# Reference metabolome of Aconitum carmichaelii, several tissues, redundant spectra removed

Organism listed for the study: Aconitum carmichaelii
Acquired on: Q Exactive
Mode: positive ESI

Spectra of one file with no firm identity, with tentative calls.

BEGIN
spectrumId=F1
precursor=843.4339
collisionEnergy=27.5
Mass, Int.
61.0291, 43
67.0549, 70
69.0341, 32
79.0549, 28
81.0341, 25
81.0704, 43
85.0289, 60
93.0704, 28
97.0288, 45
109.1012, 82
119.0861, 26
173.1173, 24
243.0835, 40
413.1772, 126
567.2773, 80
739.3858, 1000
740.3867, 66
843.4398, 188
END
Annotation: Low-mass fragments fit 109.1012 C8H13+, 85.0289 C4H5O2+, 67.0549 C5H7+.

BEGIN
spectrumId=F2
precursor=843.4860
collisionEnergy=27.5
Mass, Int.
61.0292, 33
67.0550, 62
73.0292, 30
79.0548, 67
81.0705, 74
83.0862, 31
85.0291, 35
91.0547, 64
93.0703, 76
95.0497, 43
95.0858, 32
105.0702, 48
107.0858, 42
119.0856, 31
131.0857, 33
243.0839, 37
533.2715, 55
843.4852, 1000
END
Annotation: Low-mass fragments fit 131.0857 C10H11+, 119.0856 C9H11+, 107.0858 C8H11+, 105.0702 C8H9+, 95.0858 C7H11+, 95.0497 C6H7O+, 93.0703 C7H9+, 91.0547 C7H7+, 85.0291 C4H5O2+, 83.0862 C6H11+, 81.0705 C6H9+, 79.0548 C6H7+, 67.0550 C5H7+, 61.0292 C2H5O2+.

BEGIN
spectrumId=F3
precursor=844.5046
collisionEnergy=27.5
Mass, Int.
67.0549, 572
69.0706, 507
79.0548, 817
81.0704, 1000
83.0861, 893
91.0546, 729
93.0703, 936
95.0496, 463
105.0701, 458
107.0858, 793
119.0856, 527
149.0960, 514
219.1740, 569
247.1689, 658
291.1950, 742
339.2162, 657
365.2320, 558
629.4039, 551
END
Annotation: Likely formula C43H70O15 ([M+NH4]+, ion C43H74NO15+).
Fragment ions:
365.2320 = C21H33O5+
339.2162 = C19H31O5+
291.1950 = C18H27O3+
247.1689 = C16H23O2+
219.1740 = C15H23O+
149.0960 = C10H13O+
119.0856 = C9H11+
107.0858 = C8H11+
105.0701 = C8H9+
95.0496 = C6H7O+
93.0703 = C7H9+
91.0546 = C7H7+
83.0861 = C6H11+
81.0704 = C6H9+
79.0548 = C6H7+
69.0706 = C5H9+
67.0549 = C5H7+

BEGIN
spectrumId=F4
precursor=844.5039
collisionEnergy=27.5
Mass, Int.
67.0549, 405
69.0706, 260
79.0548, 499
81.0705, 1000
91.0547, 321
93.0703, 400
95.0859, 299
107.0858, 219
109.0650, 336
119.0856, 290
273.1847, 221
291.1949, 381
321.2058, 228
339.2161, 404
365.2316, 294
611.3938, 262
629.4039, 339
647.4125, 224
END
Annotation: Likely formula C43H70O15 ([M+NH4]+, ion C43H74NO15+).
Fragment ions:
365.2316 = C21H33O5+
339.2161 = C19H31O5+
321.2058 = C19H29O4+
291.1949 = C18H27O3+
273.1847 = C18H25O2+
119.0856 = C9H11+
109.0650 = C7H9O+
107.0858 = C8H11+
95.0859 = C7H11+
93.0703 = C7H9+
91.0547 = C7H7+
81.0705 = C6H9+
79.0548 = C6H7+
69.0706 = C5H9+
67.0549 = C5H7+

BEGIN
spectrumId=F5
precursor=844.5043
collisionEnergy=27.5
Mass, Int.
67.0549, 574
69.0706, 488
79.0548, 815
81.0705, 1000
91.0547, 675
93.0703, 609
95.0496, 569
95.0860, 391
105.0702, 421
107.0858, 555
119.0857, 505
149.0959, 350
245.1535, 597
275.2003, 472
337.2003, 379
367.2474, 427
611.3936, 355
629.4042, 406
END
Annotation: Likely formula C43H70O15 ([M+NH4]+, ion C43H74NO15+).
Fragment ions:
367.2474 = C21H35O5+
337.2003 = C19H29O5+
275.2003 = C18H27O2+
245.1535 = C16H21O2+
149.0959 = C10H13O+
119.0857 = C9H11+
107.0858 = C8H11+
105.0702 = C8H9+
95.0860 = C7H11+
95.0496 = C6H7O+
93.0703 = C7H9+
91.0547 = C7H7+
81.0705 = C6H9+
79.0548 = C6H7+
69.0706 = C5H9+
67.0549 = C5H7+

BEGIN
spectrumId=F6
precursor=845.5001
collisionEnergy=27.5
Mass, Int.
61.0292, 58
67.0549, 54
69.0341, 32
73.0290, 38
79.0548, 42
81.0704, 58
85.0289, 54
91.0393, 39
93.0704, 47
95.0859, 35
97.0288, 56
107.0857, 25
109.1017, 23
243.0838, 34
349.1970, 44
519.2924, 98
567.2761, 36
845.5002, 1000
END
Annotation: Low-mass fragments fit 109.1017 C8H13+, 107.0857 C8H11+, 97.0288 C5H5O2+, 95.0859 C7H11+, 93.0704 C7H9+, 91.0393 C3H7O3+, 85.0289 C4H5O2+, 81.0704 C6H9+, 79.0548 C6H7+, 73.0290 C3H5O2+, 69.0341 C4H5O+, 67.0549 C5H7+, 61.0292 C2H5O2+.

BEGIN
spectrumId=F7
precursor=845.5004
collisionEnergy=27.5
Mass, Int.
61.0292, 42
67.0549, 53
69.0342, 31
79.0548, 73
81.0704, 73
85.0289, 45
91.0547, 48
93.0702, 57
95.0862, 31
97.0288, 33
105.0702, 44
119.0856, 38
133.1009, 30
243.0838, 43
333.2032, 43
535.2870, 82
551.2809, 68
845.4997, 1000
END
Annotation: Low-mass fragments fit 133.1009 C10H13+, 119.0856 C9H11+, 105.0702 C8H9+, 97.0288 C5H5O2+, 95.0862 C7H11+, 93.0702 C7H9+, 91.0547 C7H7+, 85.0289 C4H5O2+, 81.0704 C6H9+, 79.0548 C6H7+, 69.0342 C4H5O+, 67.0549 C5H7+, 61.0292 C2H5O2+.

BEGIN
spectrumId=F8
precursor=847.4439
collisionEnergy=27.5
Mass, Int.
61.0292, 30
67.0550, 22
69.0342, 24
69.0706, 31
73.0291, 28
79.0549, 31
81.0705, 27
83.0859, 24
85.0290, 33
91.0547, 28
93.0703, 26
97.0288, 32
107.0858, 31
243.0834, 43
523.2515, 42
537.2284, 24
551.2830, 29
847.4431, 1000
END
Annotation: Low-mass fragments fit 107.0858 C8H11+, 97.0288 C5H5O2+, 93.0703 C7H9+, 91.0547 C7H7+, 85.0290 C4H5O2+, 83.0859 C6H11+, 81.0705 C6H9+, 79.0549 C6H7+, 73.0291 C3H5O2+, 69.0706 C5H9+, 69.0342 C4H5O+, 67.0550 C5H7+, 61.0292 C2H5O2+.

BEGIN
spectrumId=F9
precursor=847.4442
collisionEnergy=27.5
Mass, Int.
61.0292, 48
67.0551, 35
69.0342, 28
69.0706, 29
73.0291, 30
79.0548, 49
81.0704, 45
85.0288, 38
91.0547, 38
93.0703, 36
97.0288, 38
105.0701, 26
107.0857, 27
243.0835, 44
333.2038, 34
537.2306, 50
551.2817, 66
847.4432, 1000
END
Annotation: Ion formula probably C43H68NaO15+.
Fragment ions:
847.4432 = C43H68NaO15+ (precursor)
551.2817 = C27H44NaO10+
537.2306 = C25H38NaO11+
333.2038 = C18H30NaO4+
243.0835 = C9H16NaO6+
107.0857 = C8H11+
105.0701 = C8H9+
97.0288 = C5H5O2+
93.0703 = C7H9+
91.0547 = C7H7+
85.0288 = C4H5O2+
81.0704 = C6H9+
79.0548 = C6H7+
73.0291 = C3H5O2+
69.0706 = C5H9+
69.0342 = C4H5O+
67.0551 = C5H7+
61.0292 = C2H5O2+

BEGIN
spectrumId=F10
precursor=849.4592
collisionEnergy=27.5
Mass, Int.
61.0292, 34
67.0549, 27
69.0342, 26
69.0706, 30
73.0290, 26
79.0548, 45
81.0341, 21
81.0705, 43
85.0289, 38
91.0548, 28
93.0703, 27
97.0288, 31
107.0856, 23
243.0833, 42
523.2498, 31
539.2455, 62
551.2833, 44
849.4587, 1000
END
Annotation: Low-mass fragments fit 107.0856 C8H11+, 97.0288 C5H5O2+, 93.0703 C7H9+, 91.0548 C7H7+, 85.0289 C4H5O2+, 81.0705 C6H9+, 81.0341 C5H5O+, 79.0548 C6H7+, 73.0290 C3H5O2+, 69.0706 C5H9+, 69.0342 C4H5O+, 67.0549 C5H7+.

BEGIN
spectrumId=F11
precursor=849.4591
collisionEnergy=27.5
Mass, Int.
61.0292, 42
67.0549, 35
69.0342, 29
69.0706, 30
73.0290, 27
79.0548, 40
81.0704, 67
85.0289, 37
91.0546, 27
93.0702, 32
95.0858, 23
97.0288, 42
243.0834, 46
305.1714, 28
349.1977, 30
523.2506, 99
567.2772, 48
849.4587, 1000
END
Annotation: Low-mass fragments fit 97.0288 C5H5O2+, 95.0858 C7H11+, 93.0702 C7H9+, 91.0546 C7H7+, 85.0289 C4H5O2+, 81.0704 C6H9+, 79.0548 C6H7+, 73.0290 C3H5O2+, 69.0706 C5H9+, 69.0342 C4H5O+, 67.0549 C5H7+, 61.0292 C2H5O2+.

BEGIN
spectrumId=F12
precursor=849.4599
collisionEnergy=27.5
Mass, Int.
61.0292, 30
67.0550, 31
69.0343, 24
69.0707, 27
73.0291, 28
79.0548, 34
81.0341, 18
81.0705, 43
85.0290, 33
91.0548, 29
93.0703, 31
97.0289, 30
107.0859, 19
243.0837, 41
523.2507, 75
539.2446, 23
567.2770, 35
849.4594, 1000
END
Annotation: Low-mass fragments fit 107.0859 C8H11+, 97.0289 C5H5O2+, 93.0703 C7H9+, 91.0548 C7H7+, 85.0290 C4H5O2+, 81.0705 C6H9+, 81.0341 C5H5O+, 79.0548 C6H7+, 73.0291 C3H5O2+, 69.0707 C5H9+, 67.0550 C5H7+.

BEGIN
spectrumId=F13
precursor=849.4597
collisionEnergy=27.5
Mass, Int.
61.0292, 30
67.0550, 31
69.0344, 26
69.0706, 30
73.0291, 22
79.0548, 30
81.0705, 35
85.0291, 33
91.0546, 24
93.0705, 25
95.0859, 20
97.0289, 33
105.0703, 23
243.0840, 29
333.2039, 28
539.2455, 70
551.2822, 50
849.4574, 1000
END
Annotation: Low-mass fragments fit 105.0703 C8H9+, 97.0289 C5H5O2+, 95.0859 C7H11+, 93.0705 C7H9+, 91.0546 C7H7+, 85.0291 C4H5O2+, 81.0705 C6H9+, 79.0548 C6H7+, 73.0291 C3H5O2+, 69.0706 C5H9+, 67.0550 C5H7+.

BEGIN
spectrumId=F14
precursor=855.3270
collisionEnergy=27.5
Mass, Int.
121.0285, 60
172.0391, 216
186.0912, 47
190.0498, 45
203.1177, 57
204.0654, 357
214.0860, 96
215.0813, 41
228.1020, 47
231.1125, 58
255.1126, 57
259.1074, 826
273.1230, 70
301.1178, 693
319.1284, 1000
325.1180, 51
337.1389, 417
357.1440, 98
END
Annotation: Likely formula C41H50N4O16 ([M+H]+, ion C41H51N4O16+).
Fragment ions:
357.1440 = C19H21N2O5+
337.1389 = C16H21N2O6+
325.1180 = C18H17N2O4+
319.1284 = C16H19N2O5+
301.1178 = C16H17N2O4+
273.1230 = C15H17N2O3+
259.1074 = C14H15N2O3+
255.1126 = C15H15N2O2+
231.1125 = C13H15N2O2+
228.1020 = C14H14NO2+
215.0813 = C12H11N2O2+
214.0860 = C13H12NO2+
204.0654 = C11H10NO3+
203.1177 = C12H15N2O+
190.0498 = C10H8NO3+
186.0912 = C12H12NO+
172.0391 = C10H6NO2+
121.0285 = C7H5O2+

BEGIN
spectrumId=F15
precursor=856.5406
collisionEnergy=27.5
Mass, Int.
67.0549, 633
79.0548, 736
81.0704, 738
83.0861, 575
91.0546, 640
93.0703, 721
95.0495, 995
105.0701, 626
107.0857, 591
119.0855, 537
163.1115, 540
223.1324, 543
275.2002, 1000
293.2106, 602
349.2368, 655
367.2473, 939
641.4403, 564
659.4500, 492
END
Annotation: Low-mass fragments fit 119.0855 C9H11+, 107.0857 C8H11+, 105.0701 C8H9+, 95.0495 C6H7O+, 93.0703 C7H9+, 91.0546 C7H7+, 83.0861 C6H11+, 81.0704 C6H9+, 79.0548 C6H7+, 67.0549 C5H7+.
